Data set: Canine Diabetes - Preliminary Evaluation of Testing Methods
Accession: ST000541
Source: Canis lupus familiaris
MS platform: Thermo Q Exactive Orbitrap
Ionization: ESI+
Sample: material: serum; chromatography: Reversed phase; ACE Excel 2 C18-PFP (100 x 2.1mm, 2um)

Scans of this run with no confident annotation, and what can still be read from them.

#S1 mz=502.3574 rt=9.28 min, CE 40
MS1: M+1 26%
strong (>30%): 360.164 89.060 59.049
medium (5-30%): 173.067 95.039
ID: Formula: undetermined. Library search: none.

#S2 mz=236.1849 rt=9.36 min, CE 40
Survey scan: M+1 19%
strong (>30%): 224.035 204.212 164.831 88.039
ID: Ion formula probably C11H26NO4+. Some main peaks are unassigned, so the spectrum may be mixed.

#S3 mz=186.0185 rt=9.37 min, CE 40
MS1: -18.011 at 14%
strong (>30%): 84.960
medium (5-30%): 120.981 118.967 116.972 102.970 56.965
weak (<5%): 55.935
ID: Likely inorganic or metal-containing ion.

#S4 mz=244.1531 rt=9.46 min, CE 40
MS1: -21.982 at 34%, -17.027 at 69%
strong (>30%): 169.086 [C9H13O3+] 123.081 [C8H11O+] 89.075 64.897
ID: The ion is C12H22NO4+. This scan alone may not settle the call.

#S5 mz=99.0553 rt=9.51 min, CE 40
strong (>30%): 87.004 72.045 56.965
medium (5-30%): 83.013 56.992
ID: Losses from the precursor: HCN to 72.045. Formula: undetermined. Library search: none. The spectrum may be mixed.

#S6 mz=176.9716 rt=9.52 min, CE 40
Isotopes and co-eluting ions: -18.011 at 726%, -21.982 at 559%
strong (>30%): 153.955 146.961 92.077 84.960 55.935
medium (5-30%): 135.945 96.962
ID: Likely inorganic or metal-containing ion.

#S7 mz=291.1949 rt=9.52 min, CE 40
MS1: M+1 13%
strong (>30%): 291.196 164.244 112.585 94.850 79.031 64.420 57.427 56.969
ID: The ion is C18H27O3+. May be an in-source fragment. Some main peaks are unassigned, so the spectrum may be mixed.

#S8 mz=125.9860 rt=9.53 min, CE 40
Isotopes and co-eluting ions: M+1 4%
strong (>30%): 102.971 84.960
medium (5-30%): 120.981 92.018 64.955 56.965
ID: Reads as calcium adduct ion (CaC3H4NO2+).

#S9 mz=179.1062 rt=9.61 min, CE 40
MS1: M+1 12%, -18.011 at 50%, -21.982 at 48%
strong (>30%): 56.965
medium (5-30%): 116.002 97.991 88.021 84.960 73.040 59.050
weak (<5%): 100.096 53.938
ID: Ion formula probably C11H15O2+. This spectrum alone may not be enough to confirm it. Some main peaks are unassigned, so the spectrum may be mixed.

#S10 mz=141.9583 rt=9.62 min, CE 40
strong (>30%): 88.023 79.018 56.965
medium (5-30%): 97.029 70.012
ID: Formula: undetermined. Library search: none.

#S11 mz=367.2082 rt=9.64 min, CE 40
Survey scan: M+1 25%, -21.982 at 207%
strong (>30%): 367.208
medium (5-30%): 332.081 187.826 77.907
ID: The ion is C18H32NaO6+. This ion alone may not settle the call.

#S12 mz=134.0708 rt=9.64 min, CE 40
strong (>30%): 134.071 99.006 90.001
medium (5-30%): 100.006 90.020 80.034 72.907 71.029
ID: Ion formula probably C7H8N3+. This scan alone may not settle the call. Some main peaks are unassigned, so the spectrum may be mixed.

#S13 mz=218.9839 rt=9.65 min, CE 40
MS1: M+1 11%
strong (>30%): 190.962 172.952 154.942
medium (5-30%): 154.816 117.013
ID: Likely inorganic or metal-containing ion.

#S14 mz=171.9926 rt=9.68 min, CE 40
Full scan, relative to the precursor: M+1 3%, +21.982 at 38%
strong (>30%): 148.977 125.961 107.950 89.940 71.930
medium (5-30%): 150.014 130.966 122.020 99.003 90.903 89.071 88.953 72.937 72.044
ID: Likely inorganic or metal-containing ion.

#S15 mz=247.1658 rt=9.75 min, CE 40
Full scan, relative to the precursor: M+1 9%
strong (>30%): 124.087 [C6H10N3+]
medium (5-30%): 83.060 [C4H7N2+]
weak (<5%): 141.878 114.773 95.349 75.870 72.720 51.171
ID: The ion is C12H19N6+. This scan alone may not settle the call.
